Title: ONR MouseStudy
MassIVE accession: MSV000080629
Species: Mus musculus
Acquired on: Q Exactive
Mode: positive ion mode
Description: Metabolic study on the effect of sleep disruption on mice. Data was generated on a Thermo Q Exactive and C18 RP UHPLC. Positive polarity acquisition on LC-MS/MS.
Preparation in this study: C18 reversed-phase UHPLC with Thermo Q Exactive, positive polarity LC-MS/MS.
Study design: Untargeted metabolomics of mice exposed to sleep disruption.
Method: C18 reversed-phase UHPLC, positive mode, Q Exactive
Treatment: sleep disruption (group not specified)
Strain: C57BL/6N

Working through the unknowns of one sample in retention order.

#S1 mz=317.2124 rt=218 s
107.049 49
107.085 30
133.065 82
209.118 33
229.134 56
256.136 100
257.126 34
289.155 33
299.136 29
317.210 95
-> Composition C20H29O3+; not identified further. A better scan would help confirm this.
Fragment ions: 317.210: C20H29O3+ precursor | 209.118: C12H17O3+ | 133.065: C9H9O+ | 107.085: C8H11+ | 107.049: C7H7O+

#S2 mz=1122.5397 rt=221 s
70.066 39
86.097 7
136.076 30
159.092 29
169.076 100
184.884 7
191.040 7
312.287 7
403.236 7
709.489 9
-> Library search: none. No formula scored well. By mass alone: 86.097 C5H12N+, 70.066 C4H8N+. Possible markers: 70.066 (proline immonium).

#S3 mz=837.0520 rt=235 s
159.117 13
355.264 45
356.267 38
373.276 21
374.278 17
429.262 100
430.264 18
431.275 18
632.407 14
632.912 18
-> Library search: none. No formula scored well. By mass alone: 159.117 C12H15+.

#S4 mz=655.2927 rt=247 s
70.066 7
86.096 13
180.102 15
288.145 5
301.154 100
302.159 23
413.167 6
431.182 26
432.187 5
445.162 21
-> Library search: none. No formula scored well. By mass alone: 86.096 C5H12N+, 70.066 C4H8N+.

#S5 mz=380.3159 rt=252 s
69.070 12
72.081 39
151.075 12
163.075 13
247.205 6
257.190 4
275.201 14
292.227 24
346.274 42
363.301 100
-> Best ion formula, uncertain: C23H42NO3+.
Fragment ions: 346.274: C22H36NO2+ loss of CH6O | 292.227: C18H30NO2+ loss of C5H12O | 247.205: C17H27O+ | 163.075: C10H11O2+ | 151.075: C9H11O2+ | 72.081: C4H10N+ | 69.070: C5H9+

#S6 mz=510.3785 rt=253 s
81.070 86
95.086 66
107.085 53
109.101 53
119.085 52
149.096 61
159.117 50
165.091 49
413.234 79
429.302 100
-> Best ion formula, uncertain: C29H52NO6+.
Fragment ions: 429.302: C27H41O4+ loss of C2H11NO2 | 165.091: C10H13O2+ | 159.117: C12H15+ | 149.096: C10H13O+ | 119.085: C9H11+ | 109.101: C8H13+ | 107.085: C8H11+ | 95.086: C7H11+ | 81.070: C6H9+

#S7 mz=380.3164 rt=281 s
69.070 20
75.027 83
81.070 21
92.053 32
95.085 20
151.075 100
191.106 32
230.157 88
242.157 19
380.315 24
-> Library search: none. No formula scored well. By mass alone: 95.085 C7H11+, 81.070 C6H9+, 69.070 C5H9+.

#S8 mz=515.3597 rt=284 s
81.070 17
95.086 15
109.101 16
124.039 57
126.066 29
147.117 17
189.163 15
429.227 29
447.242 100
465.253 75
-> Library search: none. No formula scored well. By mass alone: 147.117 C11H15+, 109.101 C8H13+, 95.086 C7H11+, 81.070 C6H9+.

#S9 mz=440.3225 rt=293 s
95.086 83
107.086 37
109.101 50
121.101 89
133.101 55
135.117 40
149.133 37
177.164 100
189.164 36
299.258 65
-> Best ion formula, uncertain: C29H43O3+. The selected precursor is its M+1 isotope peak.

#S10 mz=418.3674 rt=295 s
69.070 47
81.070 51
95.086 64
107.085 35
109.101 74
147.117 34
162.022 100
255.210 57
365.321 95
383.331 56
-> Ion C27H48NO2+, likely [M+NH4]+ of C27H44O2; structure open. Likely class: Steroids and steroid derivatives.
Possible structures for C27H44O2 [M+NH4]+ (probability): CC(CCC1OC1(C)C)C1CCC2C3CCC4CC(=O)CCC4(C)C3CCC12C (0.08) | 24-oxocholesterol (LMST01010133), CC(C)C(=O)CCC(C)C1CCC2C3CC=C4CC(O)CCC4(C)C3CCC12C (0.05) | cholesta-5,7-dien-3beta,25-diol, CC(CCCC(C)(C)O)C1CCC2C3=CC=C4CC(O)CCC4(C)C3CCC21C (0.05) | cholesta-5,24Z-dien-3beta,27-diol, CC(=CCCC(C)C1CCC2C3CC=C4CC(O)CCC4(C)C3CCC12C)CO (0.04) | Calcidiol, C=C1CCC(O)CC1=CC=C1CCCC2(C)C1CCC2C(C)CCCC(C)(C)O (0.03) | other (0.75)
Fragment ions: 383.331: C27H43O+ loss of H2O + NH3 | 365.321: C27H41+ loss of 2 H2O + NH3 | 147.117: C11H15+ | 109.101: C8H13+ | 107.085: C8H11+ | 95.086: C7H11+ | 81.070: C6H9+ | 69.070: C5H9+

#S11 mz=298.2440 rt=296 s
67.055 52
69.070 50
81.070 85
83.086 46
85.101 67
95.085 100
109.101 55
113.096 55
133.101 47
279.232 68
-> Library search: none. No formula scored well. By mass alone: 95.085 C7H11+, 85.101 C6H13+, 83.086 C6H11+, 81.070 C6H9+, 69.070 C5H9+, 67.055 C5H7+.

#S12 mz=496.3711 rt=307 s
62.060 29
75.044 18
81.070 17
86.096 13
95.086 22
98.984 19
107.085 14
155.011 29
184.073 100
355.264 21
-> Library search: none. No formula scored well. By mass alone: 107.085 C8H11+, 95.086 C7H11+, 86.096 C5H12N+, 81.070 C6H9+, 75.044 C3H7O2+, 62.060 C2H8NO+.

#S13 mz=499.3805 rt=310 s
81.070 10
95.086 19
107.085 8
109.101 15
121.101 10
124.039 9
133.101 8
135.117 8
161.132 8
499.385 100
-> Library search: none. No formula scored well. By mass alone: 161.132 C12H17+, 135.117 C10H15+, 133.101 C10H13+, 121.101 C9H13+, 109.101 C8H13+, 107.085 C8H11+, 95.086 C7H11+, 81.070 C6H9+.
